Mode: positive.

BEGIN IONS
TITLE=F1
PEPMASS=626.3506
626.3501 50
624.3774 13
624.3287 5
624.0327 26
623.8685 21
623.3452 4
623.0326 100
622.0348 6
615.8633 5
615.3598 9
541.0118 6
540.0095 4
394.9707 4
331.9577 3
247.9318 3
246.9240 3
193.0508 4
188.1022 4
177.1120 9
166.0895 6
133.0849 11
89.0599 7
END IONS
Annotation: Best ion formula, uncertain: C30H53NNaO11+. Another ion of the same compound would help confirm this. Much of the strong signal is not assigned to this ion. Eluted at 217 s.

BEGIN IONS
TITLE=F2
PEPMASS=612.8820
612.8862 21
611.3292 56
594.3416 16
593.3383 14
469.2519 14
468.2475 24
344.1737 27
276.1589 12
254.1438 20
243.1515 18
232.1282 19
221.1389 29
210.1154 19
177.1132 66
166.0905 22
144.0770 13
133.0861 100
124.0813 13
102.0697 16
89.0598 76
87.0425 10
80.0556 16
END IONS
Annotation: Fragments with one fitting formula: 144.0770 C5H10N3O2+, 133.0861 C6H13O3+, 89.0598 C4H9O2+. Possible markers: 133.0861 (polyethylene glycol unit), 89.0598 (polyethylene glycol unit). No confident formula. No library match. Eluted at 216 s.

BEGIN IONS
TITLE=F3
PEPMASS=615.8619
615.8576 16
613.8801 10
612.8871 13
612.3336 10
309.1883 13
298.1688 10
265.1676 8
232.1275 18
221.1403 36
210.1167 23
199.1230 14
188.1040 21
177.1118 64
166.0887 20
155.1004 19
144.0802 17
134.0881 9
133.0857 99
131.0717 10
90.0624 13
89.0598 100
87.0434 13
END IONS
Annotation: Fragments with one fitting formula: 133.0857 C6H13O3+, 89.0598 C4H9O2+. Possible markers: 133.0857 (polyethylene glycol unit), 89.0598 (polyethylene glycol unit). No confident formula. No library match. Eluted at 217 s.

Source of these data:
Organism: Homo sapiens
Mass spectrometer: maXis
Study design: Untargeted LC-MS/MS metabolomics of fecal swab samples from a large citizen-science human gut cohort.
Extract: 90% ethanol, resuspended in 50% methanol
Clinical group: unhealthy (not otherwise specified)
Material: feces
Study: AmericanGut3K dataset
